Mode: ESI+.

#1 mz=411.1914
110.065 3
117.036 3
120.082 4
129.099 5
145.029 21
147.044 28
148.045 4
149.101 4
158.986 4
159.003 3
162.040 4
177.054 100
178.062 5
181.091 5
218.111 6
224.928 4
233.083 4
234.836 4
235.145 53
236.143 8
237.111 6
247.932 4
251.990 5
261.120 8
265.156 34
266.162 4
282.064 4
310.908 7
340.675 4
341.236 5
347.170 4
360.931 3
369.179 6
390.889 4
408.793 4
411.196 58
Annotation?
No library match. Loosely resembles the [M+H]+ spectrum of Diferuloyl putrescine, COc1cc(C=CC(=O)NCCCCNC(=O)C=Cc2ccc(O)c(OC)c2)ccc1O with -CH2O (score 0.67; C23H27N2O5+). Formula: undetermined. RT = 204 s

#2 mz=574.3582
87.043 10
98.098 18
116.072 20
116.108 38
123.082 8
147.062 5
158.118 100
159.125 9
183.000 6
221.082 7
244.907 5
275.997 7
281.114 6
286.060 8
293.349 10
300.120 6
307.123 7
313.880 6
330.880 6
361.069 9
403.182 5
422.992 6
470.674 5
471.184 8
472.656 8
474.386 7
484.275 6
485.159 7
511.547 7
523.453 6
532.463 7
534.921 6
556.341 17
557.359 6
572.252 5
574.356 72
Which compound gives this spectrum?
Best ion formula, uncertain: C29H52NO10+. (p = 0.55). RT = 205 s.
Candidates for C29H51NO10 [M+H]+, with the chance of each: 13% COC1(C)CC(C)C(=O)C(C)C(O)C(C)(O)C(C)OC(=O)C(C)C(=O)C(C)C1OC1OC(C)CC(N(C)C)C1O | 4% CCC1OC(=O)C(C)C(=O)C(C)C(OC2OC(C)CC(N(C)C)C2O)C(C)(O)CC(C)C(=O)C(C)C(O)C1(C)O | 83% other
Peaks: 574.356: precursor | 221.082: C12H13O4+ | 158.118: C8H16NO2+ | 116.108: C6H14NO+

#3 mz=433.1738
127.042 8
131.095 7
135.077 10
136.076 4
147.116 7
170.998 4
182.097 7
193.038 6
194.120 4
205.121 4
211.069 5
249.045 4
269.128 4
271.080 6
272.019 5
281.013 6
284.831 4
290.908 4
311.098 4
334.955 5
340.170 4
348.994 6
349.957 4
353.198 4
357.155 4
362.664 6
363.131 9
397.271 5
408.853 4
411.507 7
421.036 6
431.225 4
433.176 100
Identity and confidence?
Tentatively COc1cc(C=CC(=O)NCCCCNC(=O)C=Cc2ccc(O)cc2)ccc1O (C23H26N2O5, [M+Na]+). Likely class: Cinnamic acids and derivatives. Another ion of the same compound would help confirm this. (p = 0.69). RT = 205 s.
Peaks: 433.176: precursor | 363.131: C19H20N2NaO4+ (C4H6O lost) | 340.170: C22H23NNaO+ (CH3NO4 lost) | 311.098: C15H16N2NaO4+ (C8H10O lost) | 211.069: C7H12N2NaO4+ | 193.038: C10H6N2NaO+ | 182.097: C13H12N+ | 136.076: C8H10NO+

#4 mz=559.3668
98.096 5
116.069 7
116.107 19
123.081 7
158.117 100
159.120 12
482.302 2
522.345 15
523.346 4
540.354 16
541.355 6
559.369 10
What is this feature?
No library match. Formula: undetermined. Small ions: 123.081 C8H11O+, 116.069 C5H10NO2+. RT = 207 s

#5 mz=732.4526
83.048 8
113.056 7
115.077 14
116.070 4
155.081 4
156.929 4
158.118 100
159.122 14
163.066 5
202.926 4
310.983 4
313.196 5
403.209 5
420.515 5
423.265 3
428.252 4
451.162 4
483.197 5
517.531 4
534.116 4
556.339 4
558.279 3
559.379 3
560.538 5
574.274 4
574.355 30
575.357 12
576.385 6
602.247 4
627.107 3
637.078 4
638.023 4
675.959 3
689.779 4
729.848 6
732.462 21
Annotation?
Best ion formula, uncertain: C37H66NO13+. Likely class: Organooxygen compounds. (p = 0.80). RT = 211 s.
Peaks: 732.462: precursor | 428.252: C18H38NO10+ | 313.196: C24H25+ | 158.118: C8H16NO2+ | 83.048: C5H7O+

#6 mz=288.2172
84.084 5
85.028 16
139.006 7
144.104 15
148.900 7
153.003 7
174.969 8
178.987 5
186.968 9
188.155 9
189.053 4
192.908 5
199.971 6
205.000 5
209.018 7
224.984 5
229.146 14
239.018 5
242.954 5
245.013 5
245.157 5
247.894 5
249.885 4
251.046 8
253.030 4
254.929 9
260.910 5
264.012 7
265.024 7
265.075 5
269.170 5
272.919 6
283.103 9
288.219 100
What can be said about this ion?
Best ion formula, uncertain: C15H30NO4+. RT = 215 s

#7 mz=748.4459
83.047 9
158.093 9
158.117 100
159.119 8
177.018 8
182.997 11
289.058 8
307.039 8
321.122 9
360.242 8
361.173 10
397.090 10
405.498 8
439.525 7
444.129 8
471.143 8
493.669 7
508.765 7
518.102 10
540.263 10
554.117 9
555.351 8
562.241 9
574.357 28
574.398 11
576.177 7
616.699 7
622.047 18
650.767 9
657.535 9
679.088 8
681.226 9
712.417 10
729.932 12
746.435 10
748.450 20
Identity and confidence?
[M+H]+ of C37H65NO14, probably erythromycin E, CCC1OC(=O)C2COC3(CC(C)(OC)C(O)C(C)O3)OC2C(C)C(OC2OC(C)CC(N(C)C)C2O)C(C)(O)CC(C)C(=O)C(C)C(O)C1(C)O. (p = 0.70). RT = 217 s.
Candidates for C37H65NO14 [M+H]+, with the chance of each: 70% erythromycin E, CCC1OC(=O)C2COC3(CC(C)(OC)C(O)C(C)O3)OC2C(C)C(OC2OC(C)CC(N(C)C)C2O)C(C)(O)CC(C)C(=O)C(C)C(O)C1(C)O | 30% other
Peaks: 748.450: precursor | 574.398: C30H56NO9+ (C7H10O5 lost) | 574.357: C29H52NO10+ (C8H14O4 lost) | 555.351: C30H51O9+ (C7H15NO5 lost) | 540.263: C23H42NO13+ | 397.090: C21H17O8+ | 361.173: C13H29O11+ | 177.018: C9H5O4+ | 158.117: C8H16NO2+

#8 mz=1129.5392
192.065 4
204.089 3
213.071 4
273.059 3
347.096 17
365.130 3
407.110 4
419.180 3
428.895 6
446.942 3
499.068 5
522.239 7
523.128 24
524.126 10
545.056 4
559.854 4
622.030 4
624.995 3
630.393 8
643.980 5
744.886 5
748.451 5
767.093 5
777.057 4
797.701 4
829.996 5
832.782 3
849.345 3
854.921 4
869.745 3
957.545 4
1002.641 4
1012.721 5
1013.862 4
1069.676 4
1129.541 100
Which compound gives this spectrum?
Ion formula C53H86NaO24+; adduct and structure open. Another ion of the same compound would help confirm this. RT = 221 s

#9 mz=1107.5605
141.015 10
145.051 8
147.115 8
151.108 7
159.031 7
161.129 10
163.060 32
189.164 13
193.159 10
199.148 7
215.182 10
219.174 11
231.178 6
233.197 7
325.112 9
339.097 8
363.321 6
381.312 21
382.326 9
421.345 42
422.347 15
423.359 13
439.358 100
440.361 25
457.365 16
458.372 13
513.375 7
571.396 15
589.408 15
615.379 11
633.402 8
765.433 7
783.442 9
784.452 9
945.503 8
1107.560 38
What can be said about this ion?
Tentatively Soyasaponin A2, CC1(C)CC2C3=CCC4C5(C)CCC(OC6OC(C(=O)O)C(O)C(O)C6OC6OC(CO)C(O)C(O)C6O)C(C)(CO)C5CCC4(C)C3(C)CCC2(C)C(OC2OCC(O)C(OC3OC(CO)C(O)C(O)C3O)C2O)C1O or a related isomer (C53H86O24, [M+H]+). (p = 0.53). RT = 221 s.
Candidates for C53H86O24 [M+H]+, with the chance of each: 53% Soyasaponin A2, CC1(C)CC2C3=CCC4C5(C)CCC(OC6OC(C(=O)O)C(O)C(O)C6OC6OC(CO)C(O)C(O)C6O)C(C)(CO)C5CCC4(C)C3(C)CCC2(C)C(OC2OCC(O)C(OC3OC(CO)C(O)C(O)C3O)C2O)C1O | 15% CC1(C)CC2C3=CCC4C5(C)CCC(OC6OC(C(=O)O)C(O)C(O)C6OC6OC(CO)C(O)C(O)C6O)C(C)(CO)C5CCC4(C)C3(C)CCC2(C)C(OC2OCC(O)C(O)C2OC2OC(CO)C(O)C(O)C2O)C1O | 10% CC1(C)CC2C3=CCC4C5(C)CCC(OC6OC(C(=O)O)C(O)C(O)C6OC6OC(CO)C(O)C(O)C6OC6OC(CO)C(O)C(O)C6O)C(C)(CO)C5CCC4(C)C3(C)CCC2(C)C(OC2OCC(O)C(O)C2O)C1O | 22% other
Peaks: 1107.560: precursor | 945.503: C47H77O19+ (C6H10O5 lost) | 783.442: C37H67O17+ | 765.433: C37H65O16+ | 457.365: C30H49O3+ | 439.358: C30H47O2+ | 421.345: C30H45O+ | 325.112: C12H21O10+ | 219.174: C15H23O+ | 199.148: C15H19+ | 193.159: C13H21O+ | 189.164: C14H21+ | 163.060: C6H11O5+ | 145.051: C6H9O4+

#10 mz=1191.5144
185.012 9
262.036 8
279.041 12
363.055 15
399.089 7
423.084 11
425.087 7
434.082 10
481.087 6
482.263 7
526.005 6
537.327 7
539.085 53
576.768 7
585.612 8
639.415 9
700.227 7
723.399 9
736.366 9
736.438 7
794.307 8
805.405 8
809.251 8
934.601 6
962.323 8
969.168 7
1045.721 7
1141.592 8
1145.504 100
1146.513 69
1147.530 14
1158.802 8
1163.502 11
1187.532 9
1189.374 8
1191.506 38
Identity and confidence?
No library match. Formula: undetermined. Mass differences fit CO2 to 1147.530, CH2O2 to 1145.504. RT = 222 s

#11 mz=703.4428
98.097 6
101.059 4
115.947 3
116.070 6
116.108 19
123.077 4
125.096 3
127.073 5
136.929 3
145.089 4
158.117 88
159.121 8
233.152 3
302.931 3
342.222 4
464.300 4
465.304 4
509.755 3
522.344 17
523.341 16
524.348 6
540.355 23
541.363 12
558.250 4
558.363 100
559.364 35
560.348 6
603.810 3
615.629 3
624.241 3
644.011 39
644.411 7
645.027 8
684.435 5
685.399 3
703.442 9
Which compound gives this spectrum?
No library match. Formula: undetermined. Small ions: 116.108 C6H14NO+, 116.070 C5H10NO2+, 98.097 C6H12N+. RT = 228 s

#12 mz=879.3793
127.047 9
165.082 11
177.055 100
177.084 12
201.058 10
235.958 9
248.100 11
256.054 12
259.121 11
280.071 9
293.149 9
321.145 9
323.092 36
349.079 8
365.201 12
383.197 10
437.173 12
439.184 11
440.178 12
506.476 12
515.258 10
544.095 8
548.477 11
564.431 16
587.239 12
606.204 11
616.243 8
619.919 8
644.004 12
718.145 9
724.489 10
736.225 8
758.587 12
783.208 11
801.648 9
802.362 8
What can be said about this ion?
Best ion formula, uncertain: C48H55N4O12+. This scan alone may not settle the call. (p = 0.72). RT = 229 s.
Peaks: 606.204: C31H32N3O10+ | 544.095: C27H18N3O10+ | 383.197: C22H27N2O4+ | 321.145: C16H21N2O5+ | 293.149: C15H21N2O4+ | 280.071: C15H10N3O3+ | 177.055: C10H9O3+

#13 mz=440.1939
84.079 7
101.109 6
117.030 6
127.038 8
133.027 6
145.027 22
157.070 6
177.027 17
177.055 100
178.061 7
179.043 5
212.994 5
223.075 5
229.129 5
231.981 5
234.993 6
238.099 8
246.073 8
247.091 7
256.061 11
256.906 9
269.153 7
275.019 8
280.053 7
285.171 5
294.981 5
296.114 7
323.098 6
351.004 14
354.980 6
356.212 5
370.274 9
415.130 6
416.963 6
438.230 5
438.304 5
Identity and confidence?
Best ion formula, uncertain: C21H30NO9+. This scan alone may not settle the call. (p = 0.69). RT = 229 s.
Peaks: 296.114: C14H18NO6+ (C7H12O3 lost) | 285.171: C15H25O5+ (C6H5NO4 lost) | 269.153: C18H21O2+ (C3H9NO7 lost) | 223.075: C15H11O2+ | 177.055: C10H9O3+ | 145.027: C9H5O2+ | 127.038: C6H7O3+

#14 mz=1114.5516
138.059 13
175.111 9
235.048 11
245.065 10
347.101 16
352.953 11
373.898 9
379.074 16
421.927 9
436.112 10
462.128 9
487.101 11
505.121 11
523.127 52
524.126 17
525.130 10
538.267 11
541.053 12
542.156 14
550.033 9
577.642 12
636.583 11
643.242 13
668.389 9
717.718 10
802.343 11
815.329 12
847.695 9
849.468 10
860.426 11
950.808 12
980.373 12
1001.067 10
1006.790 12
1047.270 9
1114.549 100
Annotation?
Best ion formula, uncertain: C53H86NaO23+. The selected precursor is its M+1 isotope peak. RT = 230 s

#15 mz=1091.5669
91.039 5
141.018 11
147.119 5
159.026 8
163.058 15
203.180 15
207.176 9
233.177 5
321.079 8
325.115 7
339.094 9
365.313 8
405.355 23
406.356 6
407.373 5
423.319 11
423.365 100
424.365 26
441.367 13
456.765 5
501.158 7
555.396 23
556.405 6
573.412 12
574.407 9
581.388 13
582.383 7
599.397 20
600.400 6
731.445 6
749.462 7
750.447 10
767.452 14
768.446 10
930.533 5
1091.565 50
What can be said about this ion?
Ion C53H87O23+, likely [M+H]+ of C53H86O23; structure open. Likely class: Prenol lipids. (p = 0.80). RT = 230 s.
Candidates for C53H86O23 [M+H]+, with the chance of each: 30% CC1(C)CC2C3=CCC4C5(C)CCC(OC6OC(C(=O)O)C(O)C(O)C6OC6OC(CO)C(O)C(O)C6OC6OC(CO)C(O)C(O)C6O)C(C)(CO)C5CCC4(C)C3(C)CCC2(C)CC1OC1OCC(O)C(O)C1O | 7% CC1(C)CCC2(CO)C(O)CC3(C)C(=CCC4C5(C)CCC(OC6OC(C(=O)O)C(O)C(OC7OCC(O)C(O)C7OC7OC(CO)C(O)C(O)C7O)C6OC6OC(CO)C(O)C(O)C6O)C(C)(C)C5CCC43C)C2C1 | 63% other
Peaks: 1091.565: precursor | 767.452: C41H67O13+ | 749.462: C38H69O14+ | 731.445: C34H67O16+ | 423.365: C30H47O+ | 339.094: C12H19O11+ | 325.115: C12H21O10+ | 321.079: C12H17O10+ | 233.177: C12H25O4+ | 207.176: C14H23O+ | 203.180: C15H23+ | 141.018: C6H5O4+ | 91.039: C3H7O3+

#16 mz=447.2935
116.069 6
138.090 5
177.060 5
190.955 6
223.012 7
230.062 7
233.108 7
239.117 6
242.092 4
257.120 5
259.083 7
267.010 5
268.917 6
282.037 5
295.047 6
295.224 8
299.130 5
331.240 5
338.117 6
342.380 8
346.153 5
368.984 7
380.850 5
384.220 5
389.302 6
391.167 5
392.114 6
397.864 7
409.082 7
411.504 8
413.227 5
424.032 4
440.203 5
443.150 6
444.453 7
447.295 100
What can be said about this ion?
Best ion formula, uncertain: C21H44NaO8+. Another ion of the same compound would help confirm this. RT = 236 s

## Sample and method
Sample origin: Homo sapiens
Acquired on: impact
Study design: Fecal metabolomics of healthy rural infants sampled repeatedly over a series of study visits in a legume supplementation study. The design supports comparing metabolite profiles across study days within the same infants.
Sample metadata: clinical group: healthy; extract: ethanol-water (9:1); method: C18 reverse phase, ESI positive, Maxis Impact HD; material: feces; time: day 2
Data set: Malawi Legume Study
MassIVE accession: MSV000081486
